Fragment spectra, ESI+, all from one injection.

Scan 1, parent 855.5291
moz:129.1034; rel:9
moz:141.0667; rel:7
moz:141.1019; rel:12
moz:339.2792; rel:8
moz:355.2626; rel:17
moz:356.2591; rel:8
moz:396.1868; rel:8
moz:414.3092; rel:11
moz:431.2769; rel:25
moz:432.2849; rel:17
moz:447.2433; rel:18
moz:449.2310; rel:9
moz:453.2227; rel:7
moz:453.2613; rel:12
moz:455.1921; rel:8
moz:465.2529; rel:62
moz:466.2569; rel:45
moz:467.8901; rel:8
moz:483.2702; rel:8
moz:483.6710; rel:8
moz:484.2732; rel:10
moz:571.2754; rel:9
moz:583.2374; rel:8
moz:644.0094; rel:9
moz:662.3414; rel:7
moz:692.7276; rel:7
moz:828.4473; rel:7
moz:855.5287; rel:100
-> Unassigned. Eluted at 4.9 min.

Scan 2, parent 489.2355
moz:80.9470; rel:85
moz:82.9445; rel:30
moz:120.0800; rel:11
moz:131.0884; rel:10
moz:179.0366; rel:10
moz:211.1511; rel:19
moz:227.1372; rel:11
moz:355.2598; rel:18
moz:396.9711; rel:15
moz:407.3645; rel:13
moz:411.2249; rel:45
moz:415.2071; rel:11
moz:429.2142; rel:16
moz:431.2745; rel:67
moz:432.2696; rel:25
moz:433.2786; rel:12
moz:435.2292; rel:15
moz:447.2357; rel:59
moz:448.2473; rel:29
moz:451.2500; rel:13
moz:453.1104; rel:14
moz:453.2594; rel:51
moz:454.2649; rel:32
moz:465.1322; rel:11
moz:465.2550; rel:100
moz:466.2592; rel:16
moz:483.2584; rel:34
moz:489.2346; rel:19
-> Precursor loses HCl to 453.2594, C2H4O2 to 429.2142. Small ions: 120.0800 C8H10N+. Eluted at 5.0 min.

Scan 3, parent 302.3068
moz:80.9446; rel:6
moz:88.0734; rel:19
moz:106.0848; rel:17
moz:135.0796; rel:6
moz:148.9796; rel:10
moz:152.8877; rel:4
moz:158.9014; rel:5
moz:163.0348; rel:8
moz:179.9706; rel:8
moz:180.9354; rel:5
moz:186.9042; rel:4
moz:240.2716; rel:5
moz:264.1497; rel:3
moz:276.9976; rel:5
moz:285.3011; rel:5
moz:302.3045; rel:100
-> The ion is C18H40NO2+. This scan alone may not settle the call. Eluted at 5.1 min.

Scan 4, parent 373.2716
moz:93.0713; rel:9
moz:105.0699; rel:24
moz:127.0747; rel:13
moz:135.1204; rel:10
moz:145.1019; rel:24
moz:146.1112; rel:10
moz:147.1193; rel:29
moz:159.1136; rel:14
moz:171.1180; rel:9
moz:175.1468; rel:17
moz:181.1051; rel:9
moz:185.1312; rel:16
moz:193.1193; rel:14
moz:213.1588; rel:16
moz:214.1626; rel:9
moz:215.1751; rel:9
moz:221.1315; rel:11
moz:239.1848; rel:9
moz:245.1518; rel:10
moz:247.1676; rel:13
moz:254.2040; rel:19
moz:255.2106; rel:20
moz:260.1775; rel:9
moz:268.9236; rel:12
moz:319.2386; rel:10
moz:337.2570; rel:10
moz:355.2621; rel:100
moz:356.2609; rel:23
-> The ion is C24H37O3+. This scan alone may not settle the call. Eluted at 5.6 min.

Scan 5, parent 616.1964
moz:120.0811; rel:6; id:C8H10N+
moz:226.9544; rel:6
moz:234.9961; rel:5
moz:236.9308; rel:7
moz:269.9370; rel:8; id:C4NO13+
moz:351.9708; rel:7
moz:353.9565; rel:5
moz:391.9720; rel:5
moz:439.8901; rel:7
moz:444.7895; rel:7
moz:453.1630; rel:5
moz:455.7625; rel:5
moz:455.9932; rel:5
moz:513.1258; rel:5
moz:527.1653; rel:5
moz:528.1589; rel:8
moz:540.0074; rel:8
moz:544.1713; rel:6
moz:555.1348; rel:9
moz:556.7505; rel:5
moz:557.1649; rel:100
moz:558.0162; rel:16
moz:558.1718; rel:63
moz:559.1666; rel:23
moz:561.1445; rel:5
moz:571.1637; rel:7
moz:572.1554; rel:10
moz:614.1752; rel:15
-> Ion formula probably C28H35NNaO13+. This scan alone may not settle the call. Estimated probability 0.52. Eluted at 5.7 min.

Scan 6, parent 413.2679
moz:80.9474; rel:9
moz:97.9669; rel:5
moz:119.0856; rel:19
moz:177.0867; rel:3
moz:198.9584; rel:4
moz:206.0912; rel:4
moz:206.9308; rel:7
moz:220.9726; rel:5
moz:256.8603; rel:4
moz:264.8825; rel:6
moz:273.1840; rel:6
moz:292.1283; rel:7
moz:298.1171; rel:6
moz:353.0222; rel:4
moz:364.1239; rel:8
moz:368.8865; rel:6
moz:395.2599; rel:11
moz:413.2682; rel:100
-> Ion formula probably C24H38NaO4+. This scan alone may not settle the call. Eluted at 5.7 min.

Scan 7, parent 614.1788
moz:134.9999; rel:7
moz:158.9644; rel:4
moz:192.9210; rel:5
moz:210.0515; rel:4
moz:250.8391; rel:4
moz:266.9308; rel:6
moz:268.8869; rel:5
moz:294.8713; rel:5
moz:320.1421; rel:5
moz:344.8196; rel:4
moz:354.8617; rel:4
moz:355.1169; rel:5
moz:368.7885; rel:4
moz:418.9990; rel:5
moz:420.9864; rel:4
moz:490.1974; rel:4
moz:526.1655; rel:4
moz:555.1697; rel:11; id:C29H28ClF2N3O4+•
moz:556.1638; rel:4
moz:557.1661; rel:100
moz:557.7506; rel:4
moz:558.1669; rel:22
moz:559.1752; rel:13; id:C30H27ClFN5O3+•
moz:572.1484; rel:13
moz:573.1465; rel:8
moz:581.3310; rel:9
moz:598.1841; rel:4
moz:611.2432; rel:4
-> Ion C30H28ClF3N5O4+, likely [M+H]+ of C30H27ClF3N5O4; structure open. Estimated probability 0.74. Eluted at 5.7 min.
Ranked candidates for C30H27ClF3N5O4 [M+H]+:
  COC(=O)Nc1ccc2c(c1)NC(=O)CCCCC(c1ccc(-c3c(C(F)F)ccc(Cl)c3F)c[n+]1[O-])c1nc-2c(C)[nH]1: 0.39
  not listed: 0.61

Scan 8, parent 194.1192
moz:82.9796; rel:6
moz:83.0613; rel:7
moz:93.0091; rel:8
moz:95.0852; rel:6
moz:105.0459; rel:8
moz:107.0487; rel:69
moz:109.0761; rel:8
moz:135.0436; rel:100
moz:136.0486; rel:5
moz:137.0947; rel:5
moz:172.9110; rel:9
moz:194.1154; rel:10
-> Small ions: 95.0852 C7H11+. Eluted at 5.8 min.

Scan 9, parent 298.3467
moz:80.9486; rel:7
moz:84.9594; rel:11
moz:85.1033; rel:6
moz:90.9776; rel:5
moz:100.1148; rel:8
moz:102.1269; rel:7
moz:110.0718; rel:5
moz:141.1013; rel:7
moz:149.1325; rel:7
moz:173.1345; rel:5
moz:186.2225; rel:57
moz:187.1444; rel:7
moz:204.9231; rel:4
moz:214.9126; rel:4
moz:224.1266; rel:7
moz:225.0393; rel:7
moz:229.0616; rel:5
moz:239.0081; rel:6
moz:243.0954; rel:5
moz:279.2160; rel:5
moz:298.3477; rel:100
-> The ion is C20H44N+. Eluted at 5.8 min.

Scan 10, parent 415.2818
moz:81.0687; rel:1
moz:101.0534; rel:1
moz:110.0756; rel:1
moz:133.1045; rel:2
moz:135.1151; rel:2
moz:137.1345; rel:1
moz:140.0657; rel:1
moz:147.1172; rel:1; id:C11H15+
moz:149.1328; rel:2; id:C11H17+
moz:159.1195; rel:1
moz:161.1309; rel:2
moz:191.1479; rel:1
moz:195.1392; rel:4
moz:209.1518; rel:1; id:C11H22NaO2+
moz:215.1827; rel:2
moz:216.1798; rel:2
moz:217.1598; rel:1; id:C15H21O+
moz:229.1893; rel:1
moz:247.1697; rel:1; id:C16H23O2+
moz:248.1764; rel:1
moz:257.1901; rel:1; id:C18H25O+
moz:261.1890; rel:3
moz:263.2028; rel:1
moz:339.2679; rel:2; id:C24H35O+
moz:357.2776; rel:12
moz:358.2834; rel:5
moz:413.2351; rel:2
moz:415.2827; rel:100; id:C24H40NaO4+ (precursor)
-> [M+Na]+ of C24H40O4; a weak lead is Deoxycholic acid, CC(CCC(=O)O)C1CCC2C3CCC4CC(O)CCC4(C)C3CC(O)C12C or something close to it. Estimated probability 0.56. Eluted at 5.9 min.
Ranked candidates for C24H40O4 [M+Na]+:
  Deoxycholic acid, CC(CCC(=O)O)C1CCC2C3CCC4CC(O)CCC4(C)C3CC(O)C12C: 0.07
  1beta,3alpha-Dihydroxy-5beta-cholan-24-oic Acid, CC(CCC(=O)O)C1CCC2C3CCC4CC(O)CC(O)C4(C)C3CCC12C: 0.04
  11beta,12beta-Dihydroxy-5beta-cholan-24-oic Acid, CC(CCC(=O)O)C1CCC2C3CCC4CCCCC4(C)C3C(O)C(O)C12C: 0.03
  not listed: 0.86

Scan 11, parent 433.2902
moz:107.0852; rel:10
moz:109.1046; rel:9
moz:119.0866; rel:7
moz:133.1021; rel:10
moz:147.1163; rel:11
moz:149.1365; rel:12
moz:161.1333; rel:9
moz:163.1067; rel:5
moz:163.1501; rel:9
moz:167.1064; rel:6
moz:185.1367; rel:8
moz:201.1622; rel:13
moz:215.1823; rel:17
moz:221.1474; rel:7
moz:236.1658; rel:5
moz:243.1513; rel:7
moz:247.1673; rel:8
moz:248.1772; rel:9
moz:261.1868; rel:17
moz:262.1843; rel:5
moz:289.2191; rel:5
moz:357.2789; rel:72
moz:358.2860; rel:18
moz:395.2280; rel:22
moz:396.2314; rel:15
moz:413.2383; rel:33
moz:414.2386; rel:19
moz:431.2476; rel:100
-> Ion formula probably C24H42NaO5+. This ion alone may not settle the call. Some main peaks are unassigned, so the spectrum may be mixed. Eluted at 6.0 min.

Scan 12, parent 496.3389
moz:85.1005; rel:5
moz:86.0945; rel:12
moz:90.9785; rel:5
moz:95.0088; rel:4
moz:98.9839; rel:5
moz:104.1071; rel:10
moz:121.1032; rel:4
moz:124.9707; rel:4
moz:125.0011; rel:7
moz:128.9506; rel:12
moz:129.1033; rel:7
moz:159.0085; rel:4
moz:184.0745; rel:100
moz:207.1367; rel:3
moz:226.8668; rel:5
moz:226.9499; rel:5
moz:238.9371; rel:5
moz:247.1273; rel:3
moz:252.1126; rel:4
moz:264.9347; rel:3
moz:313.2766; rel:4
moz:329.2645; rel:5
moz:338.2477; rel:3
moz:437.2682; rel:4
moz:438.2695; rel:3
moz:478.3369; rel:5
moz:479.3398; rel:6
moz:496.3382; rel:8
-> The ion is C24H51NO7P+. Eluted at 6.2 min.

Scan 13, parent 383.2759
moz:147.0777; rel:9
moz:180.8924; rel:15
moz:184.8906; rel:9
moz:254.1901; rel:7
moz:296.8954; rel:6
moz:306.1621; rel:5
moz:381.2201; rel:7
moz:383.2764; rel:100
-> Ion formula probably C20H40NaO5+. This ion alone may not settle the call. Eluted at 6.2 min.

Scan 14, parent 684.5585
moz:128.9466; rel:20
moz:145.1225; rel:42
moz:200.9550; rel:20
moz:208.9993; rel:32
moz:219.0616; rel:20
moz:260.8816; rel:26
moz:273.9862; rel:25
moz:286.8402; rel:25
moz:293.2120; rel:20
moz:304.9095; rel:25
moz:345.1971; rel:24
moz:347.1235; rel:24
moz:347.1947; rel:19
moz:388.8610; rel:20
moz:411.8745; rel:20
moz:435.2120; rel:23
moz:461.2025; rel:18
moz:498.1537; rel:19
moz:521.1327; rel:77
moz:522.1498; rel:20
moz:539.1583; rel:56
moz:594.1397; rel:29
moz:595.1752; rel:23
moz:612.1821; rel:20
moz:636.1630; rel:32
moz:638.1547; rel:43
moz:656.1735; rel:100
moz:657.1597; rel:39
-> Small ions: 145.1225 C8H17O2+. Eluted at 6.3 min.

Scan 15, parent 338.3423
moz:81.0710; rel:31
moz:83.0851; rel:100; id:C6H11+
moz:84.0893; rel:14
moz:86.0598; rel:24; id:C4H8NO+
moz:86.1085; rel:15
moz:93.0714; rel:32
moz:95.0878; rel:58
moz:97.0642; rel:36; id:C6H9O+
moz:97.1016; rel:81; id:C7H13+
moz:98.1038; rel:18
moz:100.0760; rel:62; id:C5H10NO+
moz:107.0856; rel:63; id:C8H11+
moz:109.1013; rel:11; id:C8H13+
moz:111.0785; rel:30
moz:114.0916; rel:34; id:C6H12NO+
moz:121.0997; rel:39
moz:123.1199; rel:16
moz:125.0962; rel:34; id:C8H13O+
moz:135.1158; rel:32; id:C10H15+
moz:139.1096; rel:12
moz:149.1315; rel:23; id:C11H17+
moz:191.1780; rel:13
moz:212.2039; rel:13
moz:303.3036; rel:13; id:C22H39+
moz:304.3062; rel:11
moz:321.3200; rel:25
moz:322.3180; rel:20
moz:338.3379; rel:26; id:C22H44NO+ (precursor)
-> Tentatively the lipid FA 22:1 amide (C22H43NO, [M+H]+). Estimated probability 0.51. Eluted at 6.4 min.

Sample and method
Source: Clostridium cadaveris
Acquired on: maXis
Run details: material: bacterial culture; extract: methanol; medium: reinforced clostridial medium with bile salts; strain: Clostridium cadaveris CC44_001G; time: 72 h anaerobic incubation; method: polar C18 reverse phase, positive ESI, maXis Q-ToF
Study: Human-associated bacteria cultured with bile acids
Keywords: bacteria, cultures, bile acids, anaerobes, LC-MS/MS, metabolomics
